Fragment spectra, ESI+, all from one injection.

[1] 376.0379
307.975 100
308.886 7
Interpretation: [M+H]+ of C15H16Cl3N3O2, probably Prochloraz, CCCN(CCOc1c(Cl)cc(Cl)cc1Cl)C(=O)n1ccnc1. This scan alone may not settle the call. Confidence 0.83. RT = 2569 s Energy setting: 35.
Ranked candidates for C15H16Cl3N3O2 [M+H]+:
Prochloraz, CCCN(CCOc1c(Cl)cc(Cl)cc1Cl)C(=O)n1ccnc1 (0.83)
other (0.17)
Peaks:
307.975 C10H9Cl3N3O2+ (loss of C5H8)

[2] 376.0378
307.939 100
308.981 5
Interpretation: Best ion formula, uncertain: C15H17Cl3N3O2+. This scan alone may not settle the call. Some main peaks are unassigned, so the spectrum may be mixed. RT = 2570 s Energy setting: 35.

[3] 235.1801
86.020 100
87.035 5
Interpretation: Best ion formula, uncertain: C14H23N2O+. Some main peaks are unassigned, so the spectrum may be mixed. RT = 2573 s Energy setting: 35.

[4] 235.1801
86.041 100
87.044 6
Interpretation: Best ion formula, uncertain: C14H23N2O+. Some main peaks are unassigned, so the spectrum may be mixed. RT = 2572 s Energy setting: 35.

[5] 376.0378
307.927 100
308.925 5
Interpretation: Best ion formula, uncertain: C15H17Cl3N3O2+. This scan alone may not settle the call. Some main peaks are unassigned, so the spectrum may be mixed. RT = 2572 s Energy setting: 35.

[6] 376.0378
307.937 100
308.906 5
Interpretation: Best ion formula, uncertain: C15H17Cl3N3O2+. This scan alone may not settle the call. Some main peaks are unassigned, so the spectrum may be mixed. RT = 2567 s Energy setting: 35.

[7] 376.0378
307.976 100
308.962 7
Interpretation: [M+H]+ of C15H16Cl3N3O2, probably Prochloraz, CCCN(CCOc1c(Cl)cc(Cl)cc1Cl)C(=O)n1ccnc1. This scan alone may not settle the call. Confidence 0.83. RT = 2566 s Energy setting: 35.
Ranked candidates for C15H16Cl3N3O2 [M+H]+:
Prochloraz, CCCN(CCOc1c(Cl)cc(Cl)cc1Cl)C(=O)n1ccnc1 (0.83)
other (0.17)
Peaks:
307.976 C10H9Cl3N3O2+ (loss of C5H8)

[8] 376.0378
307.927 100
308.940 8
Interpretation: Best ion formula, uncertain: C15H17Cl3N3O2+. This scan alone may not settle the call. Some main peaks are unassigned, so the spectrum may be mixed. RT = 2573 s Energy setting: 35.

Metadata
Organism listed for the study: Cucurbita maxima
Mass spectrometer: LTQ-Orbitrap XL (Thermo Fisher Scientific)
Run details: tissue: fruit; isolate: KDRI2022_SE67_CM0001; treatment: boiled
Study: LC-MS analysis of boiled squash
